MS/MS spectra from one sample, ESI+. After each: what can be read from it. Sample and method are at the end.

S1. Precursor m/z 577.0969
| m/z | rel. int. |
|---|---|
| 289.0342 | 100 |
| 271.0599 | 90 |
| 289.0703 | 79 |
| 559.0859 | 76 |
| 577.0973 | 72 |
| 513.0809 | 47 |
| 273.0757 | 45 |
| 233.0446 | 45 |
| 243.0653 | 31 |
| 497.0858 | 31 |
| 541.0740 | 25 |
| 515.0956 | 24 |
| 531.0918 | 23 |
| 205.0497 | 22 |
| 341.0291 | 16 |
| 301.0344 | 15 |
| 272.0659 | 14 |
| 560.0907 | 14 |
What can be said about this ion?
C29H21O13+; most likely C29H20O13 as [M+H]+. No structure assigned. Observed at 5.2 min.
Peak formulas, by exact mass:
  205.0497 C11H9O4+
  233.0446 C12H9O5+
  243.0653 C14H11O4+
  271.0599 C15H11O5+
  273.0757 C15H13O5+
  289.0342 C14H9O7+
  289.0703 C15H13O6+
  301.0344 C15H9O7+
  341.0291 C17H9O8+
  497.0858 C28H17O9+ (CH4O4 lost)
  513.0809 C28H17O10+ (CH2O2 + H2O lost)
  531.0918 C28H19O11+ (CH2O2 lost)
  559.0859 C29H19O12+ (H2O lost)
  577.0973 C29H21O13+ (precursor)

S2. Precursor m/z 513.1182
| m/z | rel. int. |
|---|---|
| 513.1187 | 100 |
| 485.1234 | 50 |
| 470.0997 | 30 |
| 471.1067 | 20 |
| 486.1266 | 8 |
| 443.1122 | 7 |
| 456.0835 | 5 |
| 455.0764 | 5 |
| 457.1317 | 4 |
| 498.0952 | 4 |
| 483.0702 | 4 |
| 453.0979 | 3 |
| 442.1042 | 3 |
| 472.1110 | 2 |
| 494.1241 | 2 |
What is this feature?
Ion formula probably C29H21O9+. Observed at 5.2 min.
Peak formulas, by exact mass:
  443.1122 C26H19O7+ (C3H2O2 lost)
  453.0979 C27H17O7+ (C2H4O2 lost)
  455.0764 C26H15O8+ (C3H6O lost)
  456.0835 C26H16O8+•
  470.0997 C27H18O8+•
  471.1067 C27H19O8+ (C2H2O lost)
  483.0702 C27H15O9+ (C2H6 lost)
  485.1234 C28H21O8+ (CO lost)
  513.1187 C29H21O9+ (precursor)

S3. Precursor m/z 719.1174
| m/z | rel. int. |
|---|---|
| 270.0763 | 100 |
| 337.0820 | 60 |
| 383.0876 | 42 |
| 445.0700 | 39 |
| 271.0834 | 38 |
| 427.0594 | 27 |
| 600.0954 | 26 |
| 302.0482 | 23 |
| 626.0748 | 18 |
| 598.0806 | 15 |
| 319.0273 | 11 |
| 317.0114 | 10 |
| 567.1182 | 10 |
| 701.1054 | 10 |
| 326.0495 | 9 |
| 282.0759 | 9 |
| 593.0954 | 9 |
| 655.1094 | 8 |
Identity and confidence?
Ranked ion formulas (unconfirmed): C23H32N2O22P+ (score 0.08, explains 100%). Observed at 5.3 min.

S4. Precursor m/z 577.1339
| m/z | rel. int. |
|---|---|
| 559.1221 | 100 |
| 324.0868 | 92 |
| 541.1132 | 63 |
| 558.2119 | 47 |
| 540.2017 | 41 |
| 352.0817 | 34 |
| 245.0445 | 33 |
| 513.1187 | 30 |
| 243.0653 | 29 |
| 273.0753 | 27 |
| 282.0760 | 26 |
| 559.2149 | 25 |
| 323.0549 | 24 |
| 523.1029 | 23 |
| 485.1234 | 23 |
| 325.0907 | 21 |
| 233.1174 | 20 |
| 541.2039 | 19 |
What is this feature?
C30H25O12+; most likely C30H24O12 as [M+H]+. No structure assigned. Observed at 5.5 min.
Peak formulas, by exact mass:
  233.1174 C14H17O3+
  243.0653 C14H11O4+
  245.0445 C13H9O5+
  273.0753 C15H13O5+
  323.0549 C18H11O6+
  485.1234 C28H21O8+ (C2H4O4 lost)
  513.1187 C29H21O9+ (CH2O2 + H2O lost)
  523.1029 C30H19O9+ (3 H2O lost)
  541.1132 C30H21O10+ (2 H2O lost)
  559.1221 C30H23O11+ (H2O lost)

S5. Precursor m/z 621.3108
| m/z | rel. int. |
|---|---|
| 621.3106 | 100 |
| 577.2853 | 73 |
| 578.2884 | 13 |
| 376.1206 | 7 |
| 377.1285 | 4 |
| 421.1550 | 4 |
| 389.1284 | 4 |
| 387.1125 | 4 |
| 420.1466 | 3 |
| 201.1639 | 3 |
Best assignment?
Ranked ion formulas (unconfirmed): C34H45N4O5S+ (score 0.15, explains 85%). Observed at 5.9 min.

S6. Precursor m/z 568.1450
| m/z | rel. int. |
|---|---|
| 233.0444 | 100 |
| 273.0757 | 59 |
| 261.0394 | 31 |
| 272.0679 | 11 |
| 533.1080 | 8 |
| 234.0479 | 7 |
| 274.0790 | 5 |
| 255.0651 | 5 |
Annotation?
Ion formula probably C28H26NO12+. Observed at 6.1 min.
Peak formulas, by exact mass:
  233.0444 C12H9O5+
  255.0651 C15H11O4+
  261.0394 C13H9O6+
  272.0679 C15H12O5+•
  273.0757 C15H13O5+
  533.1080 C28H21O11+ (H2O + NH3 lost)

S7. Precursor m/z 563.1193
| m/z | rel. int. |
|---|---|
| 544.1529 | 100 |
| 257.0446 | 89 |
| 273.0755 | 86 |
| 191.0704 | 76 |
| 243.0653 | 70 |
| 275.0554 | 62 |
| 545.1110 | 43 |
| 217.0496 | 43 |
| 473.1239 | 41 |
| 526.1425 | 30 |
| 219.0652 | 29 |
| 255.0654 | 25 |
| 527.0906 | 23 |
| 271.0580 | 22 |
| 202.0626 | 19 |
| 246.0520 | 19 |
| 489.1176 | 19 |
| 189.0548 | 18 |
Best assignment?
Unknown. Observed at 6.2 min.

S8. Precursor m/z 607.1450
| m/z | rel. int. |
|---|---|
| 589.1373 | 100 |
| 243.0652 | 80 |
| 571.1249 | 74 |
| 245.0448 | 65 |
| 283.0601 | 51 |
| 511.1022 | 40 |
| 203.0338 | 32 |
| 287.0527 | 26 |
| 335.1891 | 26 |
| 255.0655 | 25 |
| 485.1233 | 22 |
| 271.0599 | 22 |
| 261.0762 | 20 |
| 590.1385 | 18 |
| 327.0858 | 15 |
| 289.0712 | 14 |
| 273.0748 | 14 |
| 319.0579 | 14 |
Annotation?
C31H27O13+; most likely C31H26O13 as [M+H]+. No structure assigned. Observed at 6.3 min.
Peak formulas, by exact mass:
  203.0338 C11H7O4+
  243.0652 C14H11O4+
  245.0448 C13H9O5+
  255.0655 C15H11O4+
  261.0762 C14H13O5+
  271.0599 C15H11O5+
  283.0601 C16H11O5+
  289.0712 C15H13O6+
  327.0858 C18H15O6+
  485.1233 C28H21O8+ (C3H6O5 lost)
  511.1022 C29H19O9+ (C2H8O4 lost)
  571.1249 C31H23O11+ (2 H2O lost)

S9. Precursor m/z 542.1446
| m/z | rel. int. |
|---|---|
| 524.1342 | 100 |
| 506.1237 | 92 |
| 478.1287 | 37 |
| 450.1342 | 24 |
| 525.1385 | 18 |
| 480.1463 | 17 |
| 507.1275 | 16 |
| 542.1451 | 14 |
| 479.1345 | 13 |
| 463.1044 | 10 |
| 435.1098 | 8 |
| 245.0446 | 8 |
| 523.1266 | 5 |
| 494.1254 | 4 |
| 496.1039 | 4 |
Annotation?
C30H24NO9+; most likely C30H23NO9 as [M+H]+. No structure assigned. Observed at 6.5 min.
Peak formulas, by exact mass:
  245.0446 C13H9O5+
  450.1342 C28H20NO5+ (C2H4O4 lost)
  463.1044 C28H17NO6+•
  478.1287 C29H20NO6+ (CH2O2 + H2O lost)
  494.1254 C29H20NO7+ (CH4O2 lost)
  496.1039 C28H18NO8+ (C2H6O lost)
  506.1237 C30H20NO7+ (2 H2O lost)
  524.1342 C30H22NO8+ (H2O lost)
  542.1451 C30H24NO9+ (precursor)
Candidates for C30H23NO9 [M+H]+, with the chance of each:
  CC=CC=Cc1cc2cc3c(c(O)c2c(=O)[nH]1)C1(CC3)C(=O)c2c(O)c3c(c(O)c2C1O)C(=O)C=C(OC)C3=O: 0.21
  COC1=C(C(=O)O)C(C)C2(O)C3Nc4c(cc(O)c5c4C(=O)c4c(O)ccc(O)c4C5=O)C2C1c1ccccc13: 0.06
  something else: 0.73

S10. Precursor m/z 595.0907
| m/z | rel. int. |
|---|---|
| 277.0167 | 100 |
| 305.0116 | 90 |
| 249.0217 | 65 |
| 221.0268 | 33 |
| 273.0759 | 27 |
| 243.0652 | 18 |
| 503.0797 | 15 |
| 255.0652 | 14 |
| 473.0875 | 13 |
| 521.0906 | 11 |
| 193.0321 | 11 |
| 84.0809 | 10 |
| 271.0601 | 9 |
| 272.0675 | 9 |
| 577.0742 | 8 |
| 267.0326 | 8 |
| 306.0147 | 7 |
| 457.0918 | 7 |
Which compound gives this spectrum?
Mass differences fit C2H2O3 to 521.0906. Low-mass fragments fit 84.0809 C5H10N+. Observed at 6.5 min.

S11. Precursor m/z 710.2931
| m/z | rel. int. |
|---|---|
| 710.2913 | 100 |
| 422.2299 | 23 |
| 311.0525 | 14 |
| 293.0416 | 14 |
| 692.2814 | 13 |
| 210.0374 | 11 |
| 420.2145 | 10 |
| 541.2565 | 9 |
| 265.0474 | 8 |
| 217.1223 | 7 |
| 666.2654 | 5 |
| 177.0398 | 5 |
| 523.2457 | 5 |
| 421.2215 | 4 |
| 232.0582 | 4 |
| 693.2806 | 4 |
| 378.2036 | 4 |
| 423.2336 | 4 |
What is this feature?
Ion formula probably C35H39F7N5O3+. This ion alone may not settle the call. Observed at 7.3 min.
Peak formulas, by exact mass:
  210.0374 C7H7F3NO3+
  217.1223 C14H17O2+
  232.0582 C10H9F3NO2+
  265.0474 C14H8F3O2+
  311.0525 C18H9F2O3+
  421.2215 C19H29F4N4O2+
  422.2299 C19H31F7NO+
  666.2654 C33H35F7N5O2+ (C2H4O lost)
  692.2814 C35H37F7N5O2+ (H2O lost)
  710.2913 C35H39F7N5O3+ (precursor)

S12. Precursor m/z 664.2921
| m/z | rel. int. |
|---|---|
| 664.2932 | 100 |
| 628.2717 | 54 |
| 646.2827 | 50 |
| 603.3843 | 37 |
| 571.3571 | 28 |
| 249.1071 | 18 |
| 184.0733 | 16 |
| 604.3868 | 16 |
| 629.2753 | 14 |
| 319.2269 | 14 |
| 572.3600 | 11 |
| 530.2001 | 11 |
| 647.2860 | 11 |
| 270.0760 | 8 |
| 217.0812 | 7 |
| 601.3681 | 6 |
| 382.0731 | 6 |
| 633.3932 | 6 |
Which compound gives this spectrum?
Mass differences fit H2O to 646.2827, 2 H2O to 628.2717. Observed at 7.5 min.

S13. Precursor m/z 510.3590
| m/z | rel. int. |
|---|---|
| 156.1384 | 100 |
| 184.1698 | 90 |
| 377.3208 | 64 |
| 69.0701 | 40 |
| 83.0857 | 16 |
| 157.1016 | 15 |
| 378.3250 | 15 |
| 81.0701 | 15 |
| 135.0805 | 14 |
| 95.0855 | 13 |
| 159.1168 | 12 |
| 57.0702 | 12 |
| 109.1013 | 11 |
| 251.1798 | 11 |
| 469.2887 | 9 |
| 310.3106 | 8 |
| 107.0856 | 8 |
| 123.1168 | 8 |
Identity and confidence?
C32H48NO4+; most likely C32H47NO4 as [M+H]+. No structure assigned. This scan alone may not settle the call. Observed at 7.9 min.
Peak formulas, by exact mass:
  57.0702 C4H9+
  69.0701 C5H9+
  81.0701 C6H9+
  83.0857 C6H11+
  95.0855 C7H11+
  107.0856 C8H11+
  109.1013 C8H13+
  123.1168 C9H15+
  135.0805 C9H11O+
  156.1384 C9H18NO+
  157.1016 C12H13+
  159.1168 C12H15+
  184.1698 C11H22NO+
  251.1798 C19H23+
  310.3106 C20H40NO+
  377.3208 C28H41+ (C4H7NO4 lost)

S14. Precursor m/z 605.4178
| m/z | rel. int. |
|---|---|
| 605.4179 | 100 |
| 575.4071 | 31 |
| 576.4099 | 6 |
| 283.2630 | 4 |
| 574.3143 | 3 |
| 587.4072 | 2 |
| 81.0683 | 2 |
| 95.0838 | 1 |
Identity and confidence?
Ranked ion formulas (unconfirmed): C37H58NaO5+ (score 0.18, explains 53%). Mass differences fit CH2O to 575.4071. Observed at 8.3 min.

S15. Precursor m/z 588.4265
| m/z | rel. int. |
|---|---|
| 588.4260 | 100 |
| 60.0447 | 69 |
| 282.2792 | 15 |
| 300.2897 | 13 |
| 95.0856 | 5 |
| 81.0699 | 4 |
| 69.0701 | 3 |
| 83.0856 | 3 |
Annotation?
Ion formula probably C35H58NO6+. Observed at 8.7 min.
Peak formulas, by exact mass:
  60.0447 C2H6NO+
  69.0701 C5H9+
  81.0699 C6H9+
  83.0856 C6H11+
  95.0856 C7H11+
  282.2792 C18H36NO+
  300.2897 C18H38NO2+
  588.4260 C35H58NO6+ (precursor)

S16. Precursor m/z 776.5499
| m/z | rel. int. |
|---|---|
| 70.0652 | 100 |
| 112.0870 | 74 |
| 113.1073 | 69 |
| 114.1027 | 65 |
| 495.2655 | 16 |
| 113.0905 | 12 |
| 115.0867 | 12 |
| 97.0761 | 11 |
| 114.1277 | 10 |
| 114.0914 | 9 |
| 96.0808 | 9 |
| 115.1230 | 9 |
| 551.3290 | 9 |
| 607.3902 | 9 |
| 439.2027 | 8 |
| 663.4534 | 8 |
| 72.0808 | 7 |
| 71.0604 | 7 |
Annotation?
Low-mass fragments fit 115.1230 C6H15N2+, 115.0867 C5H11N2O+, 114.1277 C7H16N+, 114.1027 C5H12N3+, 114.0914 C6H12NO+, 113.1073 C6H13N2+, 112.0870 C5H10N3+, 97.0761 C5H9N2+, 96.0808 C6H10N+, 72.0808 C4H10N+, 71.0604 C3H7N2+, 70.0652 C4H8N+. Often a marker: 70.0652 (proline immonium); isomers are possible. Observed at 11.2 min.

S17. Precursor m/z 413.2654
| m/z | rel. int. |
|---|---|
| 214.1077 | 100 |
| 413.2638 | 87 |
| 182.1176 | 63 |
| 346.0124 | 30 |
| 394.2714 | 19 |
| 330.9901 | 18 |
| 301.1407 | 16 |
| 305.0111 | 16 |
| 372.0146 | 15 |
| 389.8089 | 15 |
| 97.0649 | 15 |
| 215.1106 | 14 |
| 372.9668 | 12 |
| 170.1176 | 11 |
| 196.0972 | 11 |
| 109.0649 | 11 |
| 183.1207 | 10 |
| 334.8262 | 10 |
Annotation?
Low-mass fragments fit 170.1176 C9H16NO2+, 109.0649 C7H9O+, 97.0649 C6H9O+. Observed at 12.4 min.

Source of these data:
Organism: Alternaria
MS platform: Q Exactive
Method: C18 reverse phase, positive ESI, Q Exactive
Time: 3 weeks
Extract: ethyl acetate
Material: fungal culture extract
Data set: Chemical and Genetic Fungal Diversity
